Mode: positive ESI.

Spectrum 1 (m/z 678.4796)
57.070 20 C4H9+
71.086 40 C5H11+
85.101 25 C6H13+
87.044 20 C4H7O2+
89.060 100 C4H9O2+
91.892 15
121.065 11 C8H9O+
131.070 14 C6H11O3+
133.086 52 C6H13O3+
147.081 15 C10H11O+
165.091 9 C10H13O2+
169.804 6
177.112 16 C8H17O4+
247.206 10 C17H27O+
291.232 14 C19H31O2+
563.286 8
627.957 6
649.479 6
Annotation: Tentatively CC(C)CCCCCCc1ccc(OCCOCCOCCOCCOCCOCCOCCOCCOCCOCCO)cc1 or a related isomer (C35H64O11, [M+NH4]+). Class: Phenol ethers. Estimated probability 0.52. RT = 5.8 min.
Structure candidates for C35H64O11 [M+NH4]+, most likely first: CCCCCCCCCc1ccc(OCCOCCOCCOCCOCCOCCOCCOCCOCCOCCO)cc1: 0.29; CCCCCCC(C)(C)c1ccc(OCCOCCOCCOCCOCCOCCOCCOCCOCCOCCO)cc1: 0.14; CC(C)C(C)CC(C)(C)c1ccc(OCCOCCOCCOCCOCCOCCOCCOCCOCCOCCO)cc1: 0.06; CC(C)CCCCCCc1ccc(OCCOCCOCCOCCOCCOCCOCCOCCOCCOCCO)cc1: 0.03; something else: 0.48

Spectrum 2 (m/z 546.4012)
57.070 15 C4H9+
71.086 30 C5H11+
80.948 12
85.101 15 C6H13+
86.097 11
87.044 9 C4H7O2+
89.060 79
104.107 100
105.110 8
121.065 18 C8H9O+
133.086 42
146.982 14
165.091 17 C10H13O2+
177.112 15
247.206 12 C17H27O+
291.232 13 C19H31O2+
335.257 8
487.280 11
Annotation: Tentative composition C29H56NO8+. Estimated probability 0.76. RT = 5.9 min

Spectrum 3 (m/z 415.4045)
57.070 5 C4H9+
71.086 4 C5H11+
81.070 4 C6H9+
84.081 26 C5H10N+
91.891 6
95.085 5 C7H11+
114.128 74 C7H16N+
115.131 6
119.086 96 C9H11+
120.089 8
135.081 10
136.112 8 C9H14N+
148.112 10 C10H14N+
318.316 23 C22H40N+ (C6H11N lost)
319.319 7
370.347 47 C26H44N+ (C2H7N lost)
371.350 11
415.405 100 precursor
Annotation: Tentative composition C28H51N2+. Estimated probability 0.65. RT = 6.4 min.
Structure candidates for C28H50N2 [M+H]+, most likely first: Cycloprotobuxine A, CC(C1CCC2(C)C3CCC4C(C)(C)C(N(C)C)CCC45CC35CCC12C)N(C)C: 0.21; CNC1CCC23C(CCC4C5(C)CCC(C(C)N(C)C)C5(C)CCC42C3C)C1(C)C: 0.03; something else: 0.76

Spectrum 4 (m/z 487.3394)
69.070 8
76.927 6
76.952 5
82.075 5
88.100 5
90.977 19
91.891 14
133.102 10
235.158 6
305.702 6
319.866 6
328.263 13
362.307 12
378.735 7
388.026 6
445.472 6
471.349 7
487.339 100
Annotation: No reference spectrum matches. Formula: undetermined. Fragments with one fitting formula: 133.102 C10H13+, 69.070 C5H9+. RT = 6.7 min

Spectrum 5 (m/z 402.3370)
59.898 5
61.069 5
67.055 6 C5H7+
69.054 6
69.070 6 C5H9+
80.050 7 C5H6N+
81.070 5 C6H9+
83.085 5 C6H11+
122.097 9 C8H12N+
134.097 6 C9H12N+
136.112 15 C9H14N+
152.107 4 C9H14NO+
166.913 5
167.211 7
180.102 66 C10H14NO2+
288.806 6
356.331 14 C25H42N+ (CH2O2 lost)
402.337 100 precursor
Annotation: Ion C26H44NO2+, likely [M+H]+ of C26H43NO2; structure open. Estimated probability 0.74. RT = 7.5 min

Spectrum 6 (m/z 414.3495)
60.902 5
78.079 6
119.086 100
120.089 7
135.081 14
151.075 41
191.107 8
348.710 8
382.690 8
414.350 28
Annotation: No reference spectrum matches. Formula candidates: C24H49NO2P+ (64% of fragment height). Fragments with one fitting formula: 135.081 C9H11O+, 119.086 C9H11+. RT = 8.0 min

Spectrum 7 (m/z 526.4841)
59.090 6
60.999 7
64.904 6
67.925 7
69.045 7
81.070 6 C6H9+
85.017 7
85.030 7
86.875 8
89.060 15
105.913 7
131.174 7
175.078 8
224.238 20 C15H30N+
236.237 100 C16H30N+
237.241 17
341.263 7
390.264 8
Annotation: Tentative composition C32H64NO4+. Estimated probability 0.89. RT = 8.2 min

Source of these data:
Species: Homo sapiens
Mass spectrometer: Q Exactive
Study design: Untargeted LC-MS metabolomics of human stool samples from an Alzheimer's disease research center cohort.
Material: stool
Title: U19 Stanford ADRC Samples
